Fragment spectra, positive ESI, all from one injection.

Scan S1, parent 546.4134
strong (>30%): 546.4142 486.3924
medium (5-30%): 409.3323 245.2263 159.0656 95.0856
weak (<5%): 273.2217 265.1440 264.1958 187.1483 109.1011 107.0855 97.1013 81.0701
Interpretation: C31H57NNaO5+; most likely C31H57NO5 as [M+Na]+. No structure assigned. Another ion of the same compound would help confirm this. Elutes at 11.8 min.
Peak assignments: m/z 81.0701 C6H9+; m/z 95.0856 C7H11+; m/z 107.0855 C8H11+; m/z 109.1011 C8H13+; m/z 159.0656 C7H11O4+; m/z 187.1483 C14H19+; m/z 245.2263 C18H29+; m/z 264.1958 C16H26NO2+; m/z 265.1440 C15H21O4+; m/z 273.2217 C19H29O+; m/z 409.3323 C25H45O4+; m/z 486.3924 C29H53NNaO3+ (loss of C2H4O2); m/z 546.4142 C31H57NNaO5+ precursor

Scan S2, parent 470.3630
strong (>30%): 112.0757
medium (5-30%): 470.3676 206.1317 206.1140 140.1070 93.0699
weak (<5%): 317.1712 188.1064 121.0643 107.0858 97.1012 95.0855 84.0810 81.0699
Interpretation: Ion formula probably C30H48NO3+. Elutes at 11.9 min.
Chance of each structure for C30H47NO3 [M+H]+: C#CCCCC(=O)NC1CCC2(C)C(CCC3C2CCC2(C)C(C(C)CCC(=O)O)CCC32)C1, p=8%; CCC1(N2CCC(C(=O)O)CC2)CCCC(c2ccc(OC3CCC(C(C)(C)C)CC3)cc2)C1, p=4%; none of these, p=88%
Peak assignments: m/z 84.0810 C5H10N+; m/z 93.0699 C7H9+; m/z 107.0858 C8H11+; m/z 112.0757 C6H10NO+; m/z 140.1070 C8H14NO+; m/z 188.1064 C12H14NO+; m/z 470.3676 C30H48NO3+ precursor

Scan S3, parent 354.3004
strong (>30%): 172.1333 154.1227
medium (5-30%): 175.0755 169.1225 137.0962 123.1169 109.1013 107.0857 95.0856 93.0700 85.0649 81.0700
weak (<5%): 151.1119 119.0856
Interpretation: Tentatively 2-[1-[(dodecanoylamino)methyl]cyclohexyl]acetic acid, CCCCCCCCCCCC(=O)NCC1(CC(=O)O)CCCCC1 or a related isomer (C21H39NO3, [M+H]+). Elutes at 10.3 min.
Chance of each structure for C21H39NO3 [M+H]+: 2-[1-[(dodecanoylamino)methyl]cyclohexyl]acetic acid, CCCCCCCCCCCC(=O)NCC1(CC(=O)O)CCCCC1, p=33%; none of these, p=67%
Peak assignments: m/z 81.0700 C6H9+; m/z 85.0649 C5H9O+; m/z 93.0700 C7H9+; m/z 95.0856 C7H11+; m/z 107.0857 C8H11+; m/z 109.1013 C8H13+; m/z 119.0856 C9H11+; m/z 123.1169 C9H15+; m/z 137.0962 C9H13O+; m/z 151.1119 C10H15O+; m/z 154.1227 C9H16NO+; m/z 169.1225 C10H17O2+; m/z 172.1333 C9H18NO2+

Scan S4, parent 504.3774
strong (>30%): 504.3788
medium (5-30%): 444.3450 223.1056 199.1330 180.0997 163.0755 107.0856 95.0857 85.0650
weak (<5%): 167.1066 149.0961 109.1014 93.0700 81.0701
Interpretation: Small ions: 149.0961 C10H13O+, 109.1014 C8H13+, 107.0856 C8H11+, 95.0857 C7H11+, 93.0700 C7H9+, 85.0650 C5H9O+, 81.0701 C6H9+. Elutes at 10.9 min.

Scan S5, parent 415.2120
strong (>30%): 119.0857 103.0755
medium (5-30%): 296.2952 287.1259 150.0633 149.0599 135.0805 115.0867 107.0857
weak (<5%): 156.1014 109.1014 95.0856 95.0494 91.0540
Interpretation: Ion formula probably C24H31O6+. Elutes at 9.8 min.
Chance of each structure for C24H30O6 [M+H]+: Dimethyldibenzylidene sorbitol, Cc1ccc(C2OC3COC(c4ccc(C)c(C)c4)OC3C(C(O)CO)O2)cc1C, p=5%; CCc1ccc(C2OC3COC(c4ccc(CC)cc4)OC3C(C(O)CO)O2)cc1, p=5%; none of these, p=90%
Peak assignments: m/z 103.0755 C5H11O2+; m/z 107.0857 C8H11+; m/z 119.0857 C9H11+; m/z 135.0805 C9H11O+; m/z 149.0599 C9H9O2+

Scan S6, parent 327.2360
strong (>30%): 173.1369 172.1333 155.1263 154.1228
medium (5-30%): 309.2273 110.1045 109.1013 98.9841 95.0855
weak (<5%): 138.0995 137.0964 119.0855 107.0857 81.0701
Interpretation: Ion formula probably C18H32NO4+. What was isolated is the M+1 isotope of that ion. Elutes at 7.9 min.

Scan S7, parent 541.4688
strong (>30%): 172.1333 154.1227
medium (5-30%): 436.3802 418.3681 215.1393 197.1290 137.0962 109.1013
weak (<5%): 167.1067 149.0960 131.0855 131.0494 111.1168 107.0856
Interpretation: Candidate ion formulas, none certain: C30H61N4O4+, score 0.45. Small ions: 172.1333 C9H18NO2+, 154.1227 C9H16NO+, 137.0962 C9H13O+, 109.1013 C8H13+. Elutes at 11.0 min.

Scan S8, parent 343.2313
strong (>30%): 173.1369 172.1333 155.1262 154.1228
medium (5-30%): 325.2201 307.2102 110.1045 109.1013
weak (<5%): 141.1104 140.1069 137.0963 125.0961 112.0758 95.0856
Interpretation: Ion formula probably C18H32NO5+. What was isolated is the M+1 isotope of that ion. Elutes at 7.3 min.

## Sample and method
Source given for the study: environmental samples
Acquired on: Q Exactive
Study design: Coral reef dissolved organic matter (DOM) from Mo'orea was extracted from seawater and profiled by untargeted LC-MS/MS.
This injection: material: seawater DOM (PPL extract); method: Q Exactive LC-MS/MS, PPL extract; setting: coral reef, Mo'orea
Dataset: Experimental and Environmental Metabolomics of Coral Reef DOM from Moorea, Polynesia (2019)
